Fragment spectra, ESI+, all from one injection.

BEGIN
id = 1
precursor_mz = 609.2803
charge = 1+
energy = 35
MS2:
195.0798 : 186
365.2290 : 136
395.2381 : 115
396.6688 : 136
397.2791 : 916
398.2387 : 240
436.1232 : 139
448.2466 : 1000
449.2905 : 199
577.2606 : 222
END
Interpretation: [M+H]+ of C33H40N2O9; best candidate, uncertain: Reserpine, COC(=O)C1C2CC3c4[nH]c5cc(OC)ccc5c4CCN3CC2CC(OC(=O)c2cc(OC)c(OC)c(OC)c2)C1OC. A better scan would help confirm this. Retention 15.8 min.
Peak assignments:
448.2466: C28H34NO4+
195.0798: C14H11O+
Candidates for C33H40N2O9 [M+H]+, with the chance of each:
Reserpine, COC(=O)C1C2CC3c4[nH]c5cc(OC)ccc5c4CCN3CC2CC(OC(=O)c2cc(OC)c(OC)c(OC)c2)C1OC 0.56
Methoserpidine, COC(=O)C1C2CC3c4[nH]c5ccc(OC)cc5c4CCN3CC2CC(OC(=O)c2cc(OC)c(OC)c(OC)c2)C1OC 0.06
none of these 0.38

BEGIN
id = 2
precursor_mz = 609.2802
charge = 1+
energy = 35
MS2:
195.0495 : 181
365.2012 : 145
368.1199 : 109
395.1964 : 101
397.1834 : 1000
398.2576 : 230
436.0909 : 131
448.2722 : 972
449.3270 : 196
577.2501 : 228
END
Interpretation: [M+H]+ of C33H40N2O9: Reserpine, COC(=O)C1C2CC3c4[nH]c5cc(OC)ccc5c4CCN3CC2CC(OC(=O)c2cc(OC)c(OC)c(OC)c2)C1OC, or an isomer much like it. A better scan would help confirm this. Retention 15.9 min.
Peak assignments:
577.2501: C32H37N2O8+
395.1964: C23H27N2O4+
365.2012: C26H25N2+
195.0495: C6H11O7+
Candidates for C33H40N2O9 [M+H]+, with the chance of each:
Reserpine, COC(=O)C1C2CC3c4[nH]c5cc(OC)ccc5c4CCN3CC2CC(OC(=O)c2cc(OC)c(OC)c(OC)c2)C1OC 0.46
Methoserpidine, COC(=O)C1C2CC3c4[nH]c5ccc(OC)cc5c4CCN3CC2CC(OC(=O)c2cc(OC)c(OC)c(OC)c2)C1OC 0.22
COc1ccc2[nH]c3c(c2c1)CCN1CC2CC(OC(=O)c4cc(OC)c(OC)c(OC)c4)C(OC)C(OC(C)=O)C2CC31 0.05
COC(=O)C1C2CC3c4[nH]c5cc(CO)ccc5c4CCN3CC2CC(OC(=O)c2cc(OC)c(OC)c(OC)c2)C1OC 0.04
COC(=O)C1C(OC)C(OC(=O)c2cc(OC)c(OC)c(OC)c2)CC2CCN3CCc4c([nH]c5cc(OC)ccc45)C3C21 0.04
none of these 0.19

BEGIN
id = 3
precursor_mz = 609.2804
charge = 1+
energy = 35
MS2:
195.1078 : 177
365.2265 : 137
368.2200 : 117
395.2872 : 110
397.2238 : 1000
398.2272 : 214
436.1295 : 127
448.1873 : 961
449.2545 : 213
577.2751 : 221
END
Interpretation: [M+H]+ of C33H40N2O9; best candidate, uncertain: Reserpine, COC(=O)C1C2CC3c4[nH]c5cc(OC)ccc5c4CCN3CC2CC(OC(=O)c2cc(OC)c(OC)c(OC)c2)C1OC. A better scan would help confirm this. Retention 15.9 min.
Peak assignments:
368.2200: C23H30NO3+
Candidates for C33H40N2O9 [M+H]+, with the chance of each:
Reserpine, COC(=O)C1C2CC3c4[nH]c5cc(OC)ccc5c4CCN3CC2CC(OC(=O)c2cc(OC)c(OC)c(OC)c2)C1OC 0.51
Methoserpidine, COC(=O)C1C2CC3c4[nH]c5ccc(OC)cc5c4CCN3CC2CC(OC(=O)c2cc(OC)c(OC)c(OC)c2)C1OC 0.18
none of these 0.31

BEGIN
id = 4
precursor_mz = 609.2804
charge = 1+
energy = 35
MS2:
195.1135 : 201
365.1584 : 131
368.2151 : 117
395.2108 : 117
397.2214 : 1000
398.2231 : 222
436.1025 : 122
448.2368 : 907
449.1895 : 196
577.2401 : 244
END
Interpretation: [M+H]+ of C33H40N2O9; best candidate, uncertain: Reserpine, COC(=O)C1C2CC3c4[nH]c5cc(OC)ccc5c4CCN3CC2CC(OC(=O)c2cc(OC)c(OC)c(OC)c2)C1OC. A better scan would help confirm this. Retention 15.9 min.
Peak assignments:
449.1895: C22H29N2O8+
436.1025: C23H18NO8+
395.2108: C27H27N2O+
195.1135: C10H15N2O2+
Candidates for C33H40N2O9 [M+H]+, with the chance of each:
Reserpine, COC(=O)C1C2CC3c4[nH]c5cc(OC)ccc5c4CCN3CC2CC(OC(=O)c2cc(OC)c(OC)c(OC)c2)C1OC 0.51
Methoserpidine, COC(=O)C1C2CC3c4[nH]c5ccc(OC)cc5c4CCN3CC2CC(OC(=O)c2cc(OC)c(OC)c(OC)c2)C1OC 0.16
none of these 0.33

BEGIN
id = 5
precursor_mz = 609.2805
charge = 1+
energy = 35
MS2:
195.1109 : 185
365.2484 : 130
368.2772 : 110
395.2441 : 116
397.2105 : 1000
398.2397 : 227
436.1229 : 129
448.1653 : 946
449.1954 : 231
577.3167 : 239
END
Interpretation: [M+H]+ of C33H40N2O9; best candidate, uncertain: Reserpine, COC(=O)C1C2CC3c4[nH]c5cc(OC)ccc5c4CCN3CC2CC(OC(=O)c2cc(OC)c(OC)c(OC)c2)C1OC. Retention 16.0 min.
Peak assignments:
397.2105: C23H29N2O4+
395.2441: C22H35O6+
365.2484: C25H33O2+
Candidates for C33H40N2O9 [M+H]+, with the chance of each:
Reserpine, COC(=O)C1C2CC3c4[nH]c5cc(OC)ccc5c4CCN3CC2CC(OC(=O)c2cc(OC)c(OC)c(OC)c2)C1OC 0.56
Methoserpidine, COC(=O)C1C2CC3c4[nH]c5ccc(OC)cc5c4CCN3CC2CC(OC(=O)c2cc(OC)c(OC)c(OC)c2)C1OC 0.21
none of these 0.23

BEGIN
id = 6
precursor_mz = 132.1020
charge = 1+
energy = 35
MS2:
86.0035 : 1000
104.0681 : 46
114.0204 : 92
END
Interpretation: Ion formula probably C6H14NO2+. Some main peaks are unassigned, so the spectrum may be mixed. Retention 16.0 min.

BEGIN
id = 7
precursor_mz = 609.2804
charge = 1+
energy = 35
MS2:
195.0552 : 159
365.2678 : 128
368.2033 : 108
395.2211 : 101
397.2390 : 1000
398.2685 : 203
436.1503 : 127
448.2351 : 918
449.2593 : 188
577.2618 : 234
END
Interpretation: [M+H]+ of C33H40N2O9; best candidate, uncertain: Reserpine, COC(=O)C1C2CC3c4[nH]c5cc(OC)ccc5c4CCN3CC2CC(OC(=O)c2cc(OC)c(OC)c(OC)c2)C1OC. A better scan would help confirm this. Retention 16.0 min.
Peak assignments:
449.2593: C31H33N2O+
448.2351: C24H34NO7+
398.2685: C25H36NO3+
397.2390: C25H33O4+
195.0552: C12H7N2O+
Candidates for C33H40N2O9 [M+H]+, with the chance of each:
Reserpine, COC(=O)C1C2CC3c4[nH]c5cc(OC)ccc5c4CCN3CC2CC(OC(=O)c2cc(OC)c(OC)c(OC)c2)C1OC 0.57
Methoserpidine, COC(=O)C1C2CC3c4[nH]c5ccc(OC)cc5c4CCN3CC2CC(OC(=O)c2cc(OC)c(OC)c(OC)c2)C1OC 0.09
none of these 0.34

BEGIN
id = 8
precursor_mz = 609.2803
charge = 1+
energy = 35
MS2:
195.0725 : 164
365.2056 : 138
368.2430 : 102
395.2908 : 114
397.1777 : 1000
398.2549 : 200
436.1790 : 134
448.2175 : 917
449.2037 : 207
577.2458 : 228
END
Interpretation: [M+H]+ of C33H40N2O9; best candidate, uncertain: Reserpine, COC(=O)C1C2CC3c4[nH]c5cc(OC)ccc5c4CCN3CC2CC(OC(=O)c2cc(OC)c(OC)c(OC)c2)C1OC. A better scan would help confirm this. Retention 16.0 min.
Peak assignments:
436.1790: C25H26NO6+
368.2430: C20H34NO5+
365.2056: C19H29N2O5+
Candidates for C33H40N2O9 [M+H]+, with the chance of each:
Reserpine, COC(=O)C1C2CC3c4[nH]c5cc(OC)ccc5c4CCN3CC2CC(OC(=O)c2cc(OC)c(OC)c(OC)c2)C1OC 0.51
Methoserpidine, COC(=O)C1C2CC3c4[nH]c5ccc(OC)cc5c4CCN3CC2CC(OC(=O)c2cc(OC)c(OC)c(OC)c2)C1OC 0.17
none of these 0.32

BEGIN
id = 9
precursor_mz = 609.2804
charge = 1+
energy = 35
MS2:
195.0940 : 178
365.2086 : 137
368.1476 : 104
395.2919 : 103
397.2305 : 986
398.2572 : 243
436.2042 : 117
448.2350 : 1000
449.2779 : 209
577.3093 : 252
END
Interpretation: [M+H]+ of C33H40N2O9; best candidate, uncertain: Reserpine, COC(=O)C1C2CC3c4[nH]c5cc(OC)ccc5c4CCN3CC2CC(OC(=O)c2cc(OC)c(OC)c(OC)c2)C1OC. A better scan would help confirm this. Retention 16.1 min.
Peak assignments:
449.2779: C28H37N2O3+
448.2350: C24H34NO7+
368.1476: C21H22NO5+
Candidates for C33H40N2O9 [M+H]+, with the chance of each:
Reserpine, COC(=O)C1C2CC3c4[nH]c5cc(OC)ccc5c4CCN3CC2CC(OC(=O)c2cc(OC)c(OC)c(OC)c2)C1OC 0.56
Methoserpidine, COC(=O)C1C2CC3c4[nH]c5ccc(OC)cc5c4CCN3CC2CC(OC(=O)c2cc(OC)c(OC)c(OC)c2)C1OC 0.09
none of these 0.35

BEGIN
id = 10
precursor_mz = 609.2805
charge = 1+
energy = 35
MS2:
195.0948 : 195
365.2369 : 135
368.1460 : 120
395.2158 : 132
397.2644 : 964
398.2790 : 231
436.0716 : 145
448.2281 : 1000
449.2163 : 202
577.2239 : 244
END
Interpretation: [M+H]+ of C33H40N2O9; best candidate, uncertain: Reserpine, COC(=O)C1C2CC3c4[nH]c5cc(OC)ccc5c4CCN3CC2CC(OC(=O)c2cc(OC)c(OC)c(OC)c2)C1OC. A better scan would help confirm this. Retention 16.1 min.
Peak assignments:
449.2163: C24H33O8+
448.2281: C31H30NO2+
397.2644: C28H33N2+
395.2158: C20H31N2O6+
Candidates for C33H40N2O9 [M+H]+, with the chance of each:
Reserpine, COC(=O)C1C2CC3c4[nH]c5cc(OC)ccc5c4CCN3CC2CC(OC(=O)c2cc(OC)c(OC)c(OC)c2)C1OC 0.58
Methoserpidine, COC(=O)C1C2CC3c4[nH]c5ccc(OC)cc5c4CCN3CC2CC(OC(=O)c2cc(OC)c(OC)c(OC)c2)C1OC 0.09
none of these 0.33

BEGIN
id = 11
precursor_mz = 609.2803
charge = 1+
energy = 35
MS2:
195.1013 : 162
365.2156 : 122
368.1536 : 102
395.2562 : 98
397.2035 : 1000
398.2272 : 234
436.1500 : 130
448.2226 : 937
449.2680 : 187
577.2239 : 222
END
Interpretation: [M+H]+ of C33H40N2O9; best candidate, uncertain: Reserpine, COC(=O)C1C2CC3c4[nH]c5cc(OC)ccc5c4CCN3CC2CC(OC(=O)c2cc(OC)c(OC)c(OC)c2)C1OC. A better scan would help confirm this. Retention 16.1 min.
Peak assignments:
365.2156: C17H33O8+
195.1013: C11H15O3+
Candidates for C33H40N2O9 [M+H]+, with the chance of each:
Reserpine, COC(=O)C1C2CC3c4[nH]c5cc(OC)ccc5c4CCN3CC2CC(OC(=O)c2cc(OC)c(OC)c(OC)c2)C1OC 0.57
Methoserpidine, COC(=O)C1C2CC3c4[nH]c5ccc(OC)cc5c4CCN3CC2CC(OC(=O)c2cc(OC)c(OC)c(OC)c2)C1OC 0.09
none of these 0.34

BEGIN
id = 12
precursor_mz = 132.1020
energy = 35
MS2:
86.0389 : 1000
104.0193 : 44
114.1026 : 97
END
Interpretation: Ion formula probably C6H14NO2+. Some main peaks are unassigned, so the spectrum may be mixed. Retention 16.1 min.

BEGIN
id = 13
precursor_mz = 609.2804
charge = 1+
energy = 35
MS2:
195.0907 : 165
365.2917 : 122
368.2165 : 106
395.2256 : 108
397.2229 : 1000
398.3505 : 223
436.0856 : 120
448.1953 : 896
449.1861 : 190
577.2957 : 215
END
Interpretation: [M+H]+ of C33H40N2O9; probably Reserpine, COC(=O)C1C2CC3c4[nH]c5cc(OC)ccc5c4CCN3CC2CC(OC(=O)c2cc(OC)c(OC)c(OC)c2)C1OC or a near isomer. A better scan would help confirm this. Retention 16.2 min.
Peak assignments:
448.1953: C23H30NO8+
397.2229: C21H33O7+
195.0907: C13H11N2+
Candidates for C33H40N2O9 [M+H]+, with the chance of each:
Reserpine, COC(=O)C1C2CC3c4[nH]c5cc(OC)ccc5c4CCN3CC2CC(OC(=O)c2cc(OC)c(OC)c(OC)c2)C1OC 0.40
Methoserpidine, COC(=O)C1C2CC3c4[nH]c5ccc(OC)cc5c4CCN3CC2CC(OC(=O)c2cc(OC)c(OC)c(OC)c2)C1OC 0.14
none of these 0.46

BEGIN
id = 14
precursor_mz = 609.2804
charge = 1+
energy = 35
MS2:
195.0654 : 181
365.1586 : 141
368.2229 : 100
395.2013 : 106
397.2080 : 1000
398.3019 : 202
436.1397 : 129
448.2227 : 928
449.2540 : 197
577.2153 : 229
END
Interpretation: [M+H]+ of C33H40N2O9; best candidate, uncertain: Reserpine, COC(=O)C1C2CC3c4[nH]c5cc(OC)ccc5c4CCN3CC2CC(OC(=O)c2cc(OC)c(OC)c(OC)c2)C1OC. Retention 16.2 min.
Peak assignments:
449.2540: C25H37O7+
436.1397: C24H22NO7+
368.2229: C23H30NO3+
195.0654: C10H11O4+
Candidates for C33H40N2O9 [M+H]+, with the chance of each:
Reserpine, COC(=O)C1C2CC3c4[nH]c5cc(OC)ccc5c4CCN3CC2CC(OC(=O)c2cc(OC)c(OC)c(OC)c2)C1OC 0.56
Methoserpidine, COC(=O)C1C2CC3c4[nH]c5ccc(OC)cc5c4CCN3CC2CC(OC(=O)c2cc(OC)c(OC)c(OC)c2)C1OC 0.18
none of these 0.26

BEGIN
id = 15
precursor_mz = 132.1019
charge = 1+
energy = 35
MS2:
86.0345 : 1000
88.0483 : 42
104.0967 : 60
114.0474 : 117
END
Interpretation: Ion formula probably C6H14NO2+. Some main peaks are unassigned, so the spectrum may be mixed. Retention 16.2 min.

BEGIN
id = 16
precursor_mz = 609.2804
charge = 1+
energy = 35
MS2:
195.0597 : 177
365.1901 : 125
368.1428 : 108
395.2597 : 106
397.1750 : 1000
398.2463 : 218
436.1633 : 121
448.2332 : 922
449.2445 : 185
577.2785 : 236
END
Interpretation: Tentatively Reserpine, COC(=O)C1C2CC3c4[nH]c5cc(OC)ccc5c4CCN3CC2CC(OC(=O)c2cc(OC)c(OC)c(OC)c2)C1OC or a related isomer (C33H40N2O9, [M+H]+). Retention 16.2 min.
Peak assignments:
448.2332: C24H34NO7+
398.2463: C28H32NO+
397.1750: C22H25N2O5+
395.2597: C26H35O3+
195.0597: C5H11N2O6+
Candidates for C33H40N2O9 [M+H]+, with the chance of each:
Reserpine, COC(=O)C1C2CC3c4[nH]c5cc(OC)ccc5c4CCN3CC2CC(OC(=O)c2cc(OC)c(OC)c(OC)c2)C1OC 0.32
none of these 0.68

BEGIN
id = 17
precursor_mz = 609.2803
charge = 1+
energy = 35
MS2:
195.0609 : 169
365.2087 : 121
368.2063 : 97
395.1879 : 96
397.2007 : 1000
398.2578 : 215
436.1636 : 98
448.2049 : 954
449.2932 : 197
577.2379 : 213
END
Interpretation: [M+H]+ of C33H40N2O9; best candidate, uncertain: Reserpine, COC(=O)C1C2CC3c4[nH]c5cc(OC)ccc5c4CCN3CC2CC(OC(=O)c2cc(OC)c(OC)c(OC)c2)C1OC. Retention 16.2 min.
Peak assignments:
368.2063: C19H30NO6+
195.0609: C5H11N2O6+
Candidates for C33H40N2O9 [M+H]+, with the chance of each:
Reserpine, COC(=O)C1C2CC3c4[nH]c5cc(OC)ccc5c4CCN3CC2CC(OC(=O)c2cc(OC)c(OC)c(OC)c2)C1OC 0.62
Methoserpidine, COC(=O)C1C2CC3c4[nH]c5ccc(OC)cc5c4CCN3CC2CC(OC(=O)c2cc(OC)c(OC)c(OC)c2)C1OC 0.16
none of these 0.22

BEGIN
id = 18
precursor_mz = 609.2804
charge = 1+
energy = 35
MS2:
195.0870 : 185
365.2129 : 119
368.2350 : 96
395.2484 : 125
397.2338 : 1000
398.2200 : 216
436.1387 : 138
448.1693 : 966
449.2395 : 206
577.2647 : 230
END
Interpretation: [M+H]+ of C33H40N2O9; best candidate, uncertain: Reserpine, COC(=O)C1C2CC3c4[nH]c5cc(OC)ccc5c4CCN3CC2CC(OC(=O)c2cc(OC)c(OC)c(OC)c2)C1OC. A better scan would help confirm this. Retention 16.3 min.
Peak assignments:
436.1387: C24H22NO7+
395.2484: C28H31N2+
368.2350: C27H30N+
365.2129: C24H29O3+
195.0870: C7H15O6+
Candidates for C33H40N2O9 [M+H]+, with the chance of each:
Reserpine, COC(=O)C1C2CC3c4[nH]c5cc(OC)ccc5c4CCN3CC2CC(OC(=O)c2cc(OC)c(OC)c(OC)c2)C1OC 0.52
Methoserpidine, COC(=O)C1C2CC3c4[nH]c5ccc(OC)cc5c4CCN3CC2CC(OC(=O)c2cc(OC)c(OC)c(OC)c2)C1OC 0.15
none of these 0.33

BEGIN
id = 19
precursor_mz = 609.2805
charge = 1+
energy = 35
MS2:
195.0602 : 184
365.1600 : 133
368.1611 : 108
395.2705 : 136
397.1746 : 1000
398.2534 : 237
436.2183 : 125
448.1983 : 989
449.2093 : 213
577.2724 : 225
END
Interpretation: [M+H]+ of C33H40N2O9; best candidate, uncertain: Reserpine, COC(=O)C1C2CC3c4[nH]c5cc(OC)ccc5c4CCN3CC2CC(OC(=O)c2cc(OC)c(OC)c(OC)c2)C1OC. Retention 16.3 min.
Peak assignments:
448.1983: C23H30NO8+
397.1746: C22H25N2O5+
365.1600: C19H25O7+
195.0602: C5H11N2O6+
Candidates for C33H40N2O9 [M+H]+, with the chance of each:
Reserpine, COC(=O)C1C2CC3c4[nH]c5cc(OC)ccc5c4CCN3CC2CC(OC(=O)c2cc(OC)c(OC)c(OC)c2)C1OC 0.62
Methoserpidine, COC(=O)C1C2CC3c4[nH]c5ccc(OC)cc5c4CCN3CC2CC(OC(=O)c2cc(OC)c(OC)c(OC)c2)C1OC 0.14
none of these 0.24

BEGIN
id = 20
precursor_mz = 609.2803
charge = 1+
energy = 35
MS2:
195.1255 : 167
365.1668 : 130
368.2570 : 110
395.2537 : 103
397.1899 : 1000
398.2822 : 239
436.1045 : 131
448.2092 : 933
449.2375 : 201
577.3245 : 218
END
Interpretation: [M+H]+ of C33H40N2O9; best candidate, uncertain: Reserpine, COC(=O)C1C2CC3c4[nH]c5cc(OC)ccc5c4CCN3CC2CC(OC(=O)c2cc(OC)c(OC)c(OC)c2)C1OC. A better scan would help confirm this. Retention 16.3 min.
Peak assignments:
436.1045: C23H18NO8+
398.2822: C29H36N+
397.1899: C26H25N2O2+
395.2537: C21H35N2O5+
368.2570: C24H34NO2+
Candidates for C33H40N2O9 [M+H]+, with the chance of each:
Reserpine, COC(=O)C1C2CC3c4[nH]c5cc(OC)ccc5c4CCN3CC2CC(OC(=O)c2cc(OC)c(OC)c(OC)c2)C1OC 0.54
Methoserpidine, COC(=O)C1C2CC3c4[nH]c5ccc(OC)cc5c4CCN3CC2CC(OC(=O)c2cc(OC)c(OC)c(OC)c2)C1OC 0.05
none of these 0.41

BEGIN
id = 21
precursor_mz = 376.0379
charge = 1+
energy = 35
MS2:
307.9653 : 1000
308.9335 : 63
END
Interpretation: [M+H]+ of C15H16Cl3N3O2; best candidate, uncertain: Prochloraz, CCCN(CCOc1c(Cl)cc(Cl)cc1Cl)C(=O)n1ccnc1. A better scan would help confirm this. Retention 16.4 min.
Candidates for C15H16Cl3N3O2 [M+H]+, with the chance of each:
Prochloraz, CCCN(CCOc1c(Cl)cc(Cl)cc1Cl)C(=O)n1ccnc1 0.69
none of these 0.31

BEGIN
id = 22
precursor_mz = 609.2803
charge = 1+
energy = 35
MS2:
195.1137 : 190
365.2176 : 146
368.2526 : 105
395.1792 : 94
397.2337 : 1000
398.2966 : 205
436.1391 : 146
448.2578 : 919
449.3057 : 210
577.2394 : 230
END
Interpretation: Tentatively Methoserpidine, COC(=O)C1C2CC3c4[nH]c5ccc(OC)cc5c4CCN3CC2CC(OC(=O)c2cc(OC)c(OC)c(OC)c2)C1OC or a related isomer (C33H40N2O9, [M+H]+). A better scan would help confirm this. Retention 16.4 min.
Peak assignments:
449.3057: C30H41O3+
436.1391: C24H22NO7+
395.1792: C19H27N2O7+
365.2176: C17H33O8+
195.1137: C10H15N2O2+
Candidates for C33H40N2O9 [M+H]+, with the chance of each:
Reserpine, COC(=O)C1C2CC3c4[nH]c5cc(OC)ccc5c4CCN3CC2CC(OC(=O)c2cc(OC)c(OC)c(OC)c2)C1OC 0.30
Methoserpidine, COC(=O)C1C2CC3c4[nH]c5ccc(OC)cc5c4CCN3CC2CC(OC(=O)c2cc(OC)c(OC)c(OC)c2)C1OC 0.15
COC(=O)C1=C(OC)C(OC(=O)c2cc(OC)c(OC)c(OC)c2)CC2CN3CCC4c5ccc(OC)cc5NC4C3CC12 0.03
none of these 0.52

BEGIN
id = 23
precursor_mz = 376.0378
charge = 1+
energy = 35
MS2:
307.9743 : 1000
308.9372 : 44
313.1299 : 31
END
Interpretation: [M+H]+ of C15H16Cl3N3O2; best candidate, uncertain: Prochloraz, CCCN(CCOc1c(Cl)cc(Cl)cc1Cl)C(=O)n1ccnc1. A better scan would help confirm this. Retention 16.4 min.
Peak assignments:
307.9743: C10H9Cl3N3O2+
Candidates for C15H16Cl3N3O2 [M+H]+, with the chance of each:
Prochloraz, CCCN(CCOc1c(Cl)cc(Cl)cc1Cl)C(=O)n1ccnc1 0.69
none of these 0.31

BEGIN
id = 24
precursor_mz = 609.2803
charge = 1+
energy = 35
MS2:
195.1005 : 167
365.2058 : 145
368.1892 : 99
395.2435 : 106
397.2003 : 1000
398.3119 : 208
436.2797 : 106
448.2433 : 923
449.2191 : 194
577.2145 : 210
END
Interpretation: [M+H]+ of C33H40N2O9; best candidate, uncertain: Reserpine, COC(=O)C1C2CC3c4[nH]c5cc(OC)ccc5c4CCN3CC2CC(OC(=O)c2cc(OC)c(OC)c(OC)c2)C1OC. A better scan would help confirm this. Retention 16.4 min.
Peak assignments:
395.2435: C22H35O6+
365.2058: C19H29N2O5+
195.1005: C11H15O3+
Candidates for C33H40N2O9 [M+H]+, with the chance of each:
Reserpine, COC(=O)C1C2CC3c4[nH]c5cc(OC)ccc5c4CCN3CC2CC(OC(=O)c2cc(OC)c(OC)c(OC)c2)C1OC 0.58
Methoserpidine, COC(=O)C1C2CC3c4[nH]c5ccc(OC)cc5c4CCN3CC2CC(OC(=O)c2cc(OC)c(OC)c(OC)c2)C1OC 0.11
none of these 0.31

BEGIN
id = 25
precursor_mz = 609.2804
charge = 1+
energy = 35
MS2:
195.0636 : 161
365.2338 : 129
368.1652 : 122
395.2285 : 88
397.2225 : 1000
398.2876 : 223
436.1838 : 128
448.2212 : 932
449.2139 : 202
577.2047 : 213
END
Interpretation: [M+H]+ of C33H40N2O9; best candidate, uncertain: Reserpine, COC(=O)C1C2CC3c4[nH]c5cc(OC)ccc5c4CCN3CC2CC(OC(=O)c2cc(OC)c(OC)c(OC)c2)C1OC. A better scan would help confirm this. Retention 16.4 min.
Peak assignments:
398.2876: C29H36N+
397.2225: C21H33O7+
368.1652: C25H22NO2+
365.2338: C21H33O5+
195.0636: C10H11O4+
Candidates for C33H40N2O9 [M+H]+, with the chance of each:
Reserpine, COC(=O)C1C2CC3c4[nH]c5cc(OC)ccc5c4CCN3CC2CC(OC(=O)c2cc(OC)c(OC)c(OC)c2)C1OC 0.51
Methoserpidine, COC(=O)C1C2CC3c4[nH]c5ccc(OC)cc5c4CCN3CC2CC(OC(=O)c2cc(OC)c(OC)c(OC)c2)C1OC 0.17
COC(=O)C1=C(OC)C(OC(=O)c2cc(OC)c(OC)c(OC)c2)CC2CN3CCC4c5ccc(OC)cc5NC4C3CC12 0.03
none of these 0.29

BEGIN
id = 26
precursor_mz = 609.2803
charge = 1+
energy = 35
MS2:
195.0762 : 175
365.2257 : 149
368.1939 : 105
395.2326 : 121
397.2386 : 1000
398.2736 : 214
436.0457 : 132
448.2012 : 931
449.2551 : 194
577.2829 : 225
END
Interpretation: [M+H]+ of C33H40N2O9; best candidate, uncertain: Reserpine, COC(=O)C1C2CC3c4[nH]c5cc(OC)ccc5c4CCN3CC2CC(OC(=O)c2cc(OC)c(OC)c(OC)c2)C1OC. A better scan would help confirm this. Retention 16.4 min.
Peak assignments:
397.2386: C25H33O4+
395.2326: C24H31N2O3+
195.0762: C9H11N2O3+
Candidates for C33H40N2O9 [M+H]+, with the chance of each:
Reserpine, COC(=O)C1C2CC3c4[nH]c5cc(OC)ccc5c4CCN3CC2CC(OC(=O)c2cc(OC)c(OC)c(OC)c2)C1OC 0.57
Methoserpidine, COC(=O)C1C2CC3c4[nH]c5ccc(OC)cc5c4CCN3CC2CC(OC(=O)c2cc(OC)c(OC)c(OC)c2)C1OC 0.15
none of these 0.28

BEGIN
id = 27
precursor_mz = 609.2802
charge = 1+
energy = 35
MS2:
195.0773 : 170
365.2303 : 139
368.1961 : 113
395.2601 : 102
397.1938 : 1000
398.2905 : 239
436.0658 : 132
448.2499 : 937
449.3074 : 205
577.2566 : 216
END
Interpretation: [M+H]+ of C33H40N2O9; best candidate, uncertain: Reserpine, COC(=O)C1C2CC3c4[nH]c5cc(OC)ccc5c4CCN3CC2CC(OC(=O)c2cc(OC)c(OC)c(OC)c2)C1OC. A better scan would help confirm this. Retention 16.5 min.
Peak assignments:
577.2566: C32H37N2O8+
449.3074: C30H41O3+
395.2601: C26H35O3+
195.0773: C9H11N2O3+
Candidates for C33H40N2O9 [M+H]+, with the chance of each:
Reserpine, COC(=O)C1C2CC3c4[nH]c5cc(OC)ccc5c4CCN3CC2CC(OC(=O)c2cc(OC)c(OC)c(OC)c2)C1OC 0.57
Methoserpidine, COC(=O)C1C2CC3c4[nH]c5ccc(OC)cc5c4CCN3CC2CC(OC(=O)c2cc(OC)c(OC)c(OC)c2)C1OC 0.06
none of these 0.37

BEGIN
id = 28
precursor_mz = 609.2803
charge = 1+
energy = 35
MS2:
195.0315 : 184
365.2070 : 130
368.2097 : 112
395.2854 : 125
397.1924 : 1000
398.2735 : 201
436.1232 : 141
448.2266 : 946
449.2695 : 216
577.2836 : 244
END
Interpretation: [M+H]+ of C33H40N2O9; best candidate, uncertain: Reserpine, COC(=O)C1C2CC3c4[nH]c5cc(OC)ccc5c4CCN3CC2CC(OC(=O)c2cc(OC)c(OC)c(OC)c2)C1OC. A better scan would help confirm this. Retention 16.5 min.
Peak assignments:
449.2695: C29H37O4+
448.2266: C31H30NO2+
365.2070: C19H29N2O5+
Candidates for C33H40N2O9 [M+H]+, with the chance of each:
Reserpine, COC(=O)C1C2CC3c4[nH]c5cc(OC)ccc5c4CCN3CC2CC(OC(=O)c2cc(OC)c(OC)c(OC)c2)C1OC 0.56
Methoserpidine, COC(=O)C1C2CC3c4[nH]c5ccc(OC)cc5c4CCN3CC2CC(OC(=O)c2cc(OC)c(OC)c(OC)c2)C1OC 0.06
none of these 0.38

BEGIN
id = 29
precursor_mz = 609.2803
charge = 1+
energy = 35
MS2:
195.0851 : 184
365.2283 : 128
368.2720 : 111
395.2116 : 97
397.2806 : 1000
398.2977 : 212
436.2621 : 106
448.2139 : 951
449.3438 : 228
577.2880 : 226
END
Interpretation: Ion formula probably C33H41N2O9+. A better scan would help confirm this. Retention 16.6 min.

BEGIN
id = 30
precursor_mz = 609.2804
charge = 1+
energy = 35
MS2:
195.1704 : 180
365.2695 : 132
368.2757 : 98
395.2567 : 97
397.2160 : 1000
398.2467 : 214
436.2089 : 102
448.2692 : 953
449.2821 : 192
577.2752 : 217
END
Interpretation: [M+H]+ of C33H40N2O9; best candidate, uncertain: Reserpine, COC(=O)C1C2CC3c4[nH]c5cc(OC)ccc5c4CCN3CC2CC(OC(=O)c2cc(OC)c(OC)c(OC)c2)C1OC. Likely class: Corynanthean-type alkaloids. Retention 16.6 min.
Peak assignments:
449.2821: C28H37N2O3+
398.2467: C28H32NO+
Candidates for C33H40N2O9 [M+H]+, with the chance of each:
Reserpine, COC(=O)C1C2CC3c4[nH]c5cc(OC)ccc5c4CCN3CC2CC(OC(=O)c2cc(OC)c(OC)c(OC)c2)C1OC 0.56
Methoserpidine, COC(=O)C1C2CC3c4[nH]c5ccc(OC)cc5c4CCN3CC2CC(OC(=O)c2cc(OC)c(OC)c(OC)c2)C1OC 0.06
none of these 0.38

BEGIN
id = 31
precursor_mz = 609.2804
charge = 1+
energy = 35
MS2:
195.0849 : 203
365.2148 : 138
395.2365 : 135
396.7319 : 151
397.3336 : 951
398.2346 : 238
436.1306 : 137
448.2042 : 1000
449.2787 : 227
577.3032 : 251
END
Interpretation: [M+H]+ of C33H40N2O9; best candidate, uncertain: Reserpine, COC(=O)C1C2CC3c4[nH]c5cc(OC)ccc5c4CCN3CC2CC(OC(=O)c2cc(OC)c(OC)c(OC)c2)C1OC. A better scan would help confirm this. Retention 16.6 min.
Peak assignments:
449.2787: C28H37N2O3+
365.2148: C17H33O8+
195.0849: C7H15O6+
Candidates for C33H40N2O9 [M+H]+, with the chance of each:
Reserpine, COC(=O)C1C2CC3c4[nH]c5cc(OC)ccc5c4CCN3CC2CC(OC(=O)c2cc(OC)c(OC)c(OC)c2)C1OC 0.56
Methoserpidine, COC(=O)C1C2CC3c4[nH]c5ccc(OC)cc5c4CCN3CC2CC(OC(=O)c2cc(OC)c(OC)c(OC)c2)C1OC 0.22
none of these 0.22

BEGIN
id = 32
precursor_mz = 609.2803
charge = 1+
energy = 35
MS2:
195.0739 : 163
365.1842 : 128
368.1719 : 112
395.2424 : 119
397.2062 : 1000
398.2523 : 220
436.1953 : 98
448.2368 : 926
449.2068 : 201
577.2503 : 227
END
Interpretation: [M+H]+ of C33H40N2O9; best candidate, uncertain: Reserpine, COC(=O)C1C2CC3c4[nH]c5cc(OC)ccc5c4CCN3CC2CC(OC(=O)c2cc(OC)c(OC)c(OC)c2)C1OC. A better scan would help confirm this. Retention 16.7 min.
Peak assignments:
577.2503: C32H37N2O8+
436.1953: C22H30NO8+
368.1719: C18H26NO7+
Candidates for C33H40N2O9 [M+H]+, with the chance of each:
Reserpine, COC(=O)C1C2CC3c4[nH]c5cc(OC)ccc5c4CCN3CC2CC(OC(=O)c2cc(OC)c(OC)c(OC)c2)C1OC 0.55
Methoserpidine, COC(=O)C1C2CC3c4[nH]c5ccc(OC)cc5c4CCN3CC2CC(OC(=O)c2cc(OC)c(OC)c(OC)c2)C1OC 0.22
none of these 0.23

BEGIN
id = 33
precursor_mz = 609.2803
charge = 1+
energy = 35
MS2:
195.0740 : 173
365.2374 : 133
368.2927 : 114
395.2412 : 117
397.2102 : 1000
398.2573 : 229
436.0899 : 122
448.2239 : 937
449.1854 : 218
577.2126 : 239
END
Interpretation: [M+H]+ of C33H40N2O9; best candidate, uncertain: Reserpine, COC(=O)C1C2CC3c4[nH]c5cc(OC)ccc5c4CCN3CC2CC(OC(=O)c2cc(OC)c(OC)c(OC)c2)C1OC. Retention 16.7 min.
Peak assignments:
397.2102: C23H29N2O4+
Candidates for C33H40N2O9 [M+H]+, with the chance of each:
Reserpine, COC(=O)C1C2CC3c4[nH]c5cc(OC)ccc5c4CCN3CC2CC(OC(=O)c2cc(OC)c(OC)c(OC)c2)C1OC 0.56
none of these 0.44

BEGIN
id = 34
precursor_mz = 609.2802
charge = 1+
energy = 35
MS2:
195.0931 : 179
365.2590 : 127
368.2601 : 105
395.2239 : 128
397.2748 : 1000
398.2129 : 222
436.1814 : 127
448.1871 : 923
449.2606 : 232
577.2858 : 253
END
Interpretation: [M+H]+ of C33H40N2O9; best candidate, uncertain: Reserpine, COC(=O)C1C2CC3c4[nH]c5cc(OC)ccc5c4CCN3CC2CC(OC(=O)c2cc(OC)c(OC)c(OC)c2)C1OC. A better scan would help confirm this. Retention 16.7 min.
Peak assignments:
398.2129: C27H28NO2+
397.2748: C26H37O3+
368.2601: C24H34NO2+
365.2590: C24H33N2O+
195.0931: C13H11N2+
Candidates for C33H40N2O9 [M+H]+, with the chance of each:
Reserpine, COC(=O)C1C2CC3c4[nH]c5cc(OC)ccc5c4CCN3CC2CC(OC(=O)c2cc(OC)c(OC)c(OC)c2)C1OC 0.50
Methoserpidine, COC(=O)C1C2CC3c4[nH]c5ccc(OC)cc5c4CCN3CC2CC(OC(=O)c2cc(OC)c(OC)c(OC)c2)C1OC 0.11
none of these 0.39

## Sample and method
Species named by the depositors: Cucurbita maxima
Acquired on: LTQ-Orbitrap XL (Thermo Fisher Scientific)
Sample: isolate: KDRI2022_SE67_CM0001; treatment: raw; organism: Cucurbita maxima
Dataset: LC-MS analysis of boiled squash
